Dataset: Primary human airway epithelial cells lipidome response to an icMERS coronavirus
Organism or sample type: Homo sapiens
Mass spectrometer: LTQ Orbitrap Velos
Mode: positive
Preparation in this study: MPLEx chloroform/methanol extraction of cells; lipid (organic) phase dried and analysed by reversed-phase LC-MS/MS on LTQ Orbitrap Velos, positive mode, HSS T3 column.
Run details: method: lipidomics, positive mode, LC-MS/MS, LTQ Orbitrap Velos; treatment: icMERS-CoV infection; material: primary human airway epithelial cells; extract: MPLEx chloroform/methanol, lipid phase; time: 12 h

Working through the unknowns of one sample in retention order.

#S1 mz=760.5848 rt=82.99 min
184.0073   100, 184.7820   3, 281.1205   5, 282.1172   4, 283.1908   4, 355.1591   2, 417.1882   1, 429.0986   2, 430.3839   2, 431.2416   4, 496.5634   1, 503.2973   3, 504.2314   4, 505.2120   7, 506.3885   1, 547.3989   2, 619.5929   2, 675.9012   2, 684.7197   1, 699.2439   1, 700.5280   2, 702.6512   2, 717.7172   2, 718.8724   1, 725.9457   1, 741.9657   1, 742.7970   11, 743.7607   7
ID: Tentative composition C42H83NO8P+. Likely class: Glycerophospholipids.
Peak formulas, by exact mass: 283.1908 C16H27O4+

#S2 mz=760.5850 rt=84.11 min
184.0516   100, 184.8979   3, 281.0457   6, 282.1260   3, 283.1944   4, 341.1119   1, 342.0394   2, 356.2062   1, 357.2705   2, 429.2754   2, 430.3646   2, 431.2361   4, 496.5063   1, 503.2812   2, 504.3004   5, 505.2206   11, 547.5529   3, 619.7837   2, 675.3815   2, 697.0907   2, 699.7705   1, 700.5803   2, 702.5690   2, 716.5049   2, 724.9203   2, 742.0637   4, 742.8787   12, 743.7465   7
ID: Probably PC 34:1, C42H82NO8P, as [M+H]+.

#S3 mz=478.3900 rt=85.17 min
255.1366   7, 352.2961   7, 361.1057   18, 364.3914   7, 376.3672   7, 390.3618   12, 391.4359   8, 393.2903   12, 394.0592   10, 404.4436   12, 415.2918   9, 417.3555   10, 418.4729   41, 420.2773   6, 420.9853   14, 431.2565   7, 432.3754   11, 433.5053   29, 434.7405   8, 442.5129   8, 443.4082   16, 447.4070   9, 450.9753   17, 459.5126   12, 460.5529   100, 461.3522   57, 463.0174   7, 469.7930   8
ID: Tentative composition C29H52NO4+. Much of the strong signal is not assigned to this ion.

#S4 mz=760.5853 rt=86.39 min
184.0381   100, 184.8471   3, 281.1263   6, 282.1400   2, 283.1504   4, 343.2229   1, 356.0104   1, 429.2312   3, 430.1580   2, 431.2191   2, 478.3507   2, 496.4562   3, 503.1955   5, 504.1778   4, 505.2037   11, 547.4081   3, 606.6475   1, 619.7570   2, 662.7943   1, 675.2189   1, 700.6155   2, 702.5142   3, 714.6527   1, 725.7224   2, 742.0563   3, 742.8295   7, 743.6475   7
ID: Ion C42H83NO8P+, likely [M]+ of C42H83NO8P; structure open. Likely class: Glycerophospholipids.
Peak formulas, by exact mass: 184.0381 C4H11NO5P+

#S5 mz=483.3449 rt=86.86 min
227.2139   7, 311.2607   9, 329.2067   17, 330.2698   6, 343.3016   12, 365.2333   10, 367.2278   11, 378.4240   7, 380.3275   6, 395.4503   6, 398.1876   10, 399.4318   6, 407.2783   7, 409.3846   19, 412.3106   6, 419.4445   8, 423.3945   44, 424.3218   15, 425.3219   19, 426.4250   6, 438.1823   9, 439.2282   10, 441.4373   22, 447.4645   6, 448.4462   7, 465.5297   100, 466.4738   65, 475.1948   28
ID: Tentative composition C29H48NaO4+. This ion alone may not settle the call.

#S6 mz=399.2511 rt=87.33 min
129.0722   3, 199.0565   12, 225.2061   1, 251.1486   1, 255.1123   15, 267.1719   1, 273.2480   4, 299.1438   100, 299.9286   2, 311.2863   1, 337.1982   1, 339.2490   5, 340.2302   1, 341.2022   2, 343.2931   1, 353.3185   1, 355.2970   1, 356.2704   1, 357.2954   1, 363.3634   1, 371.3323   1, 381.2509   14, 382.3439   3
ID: Ion formula C18H40O7P+; adduct and structure open. This scan alone may not settle the call. Much of the strong signal is not assigned to this ion.

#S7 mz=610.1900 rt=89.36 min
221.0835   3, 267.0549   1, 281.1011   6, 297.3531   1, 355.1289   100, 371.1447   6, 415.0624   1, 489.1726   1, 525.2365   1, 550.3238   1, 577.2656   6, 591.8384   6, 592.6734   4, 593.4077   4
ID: Formula candidates: C29H33NNaO12+, score 0.09.
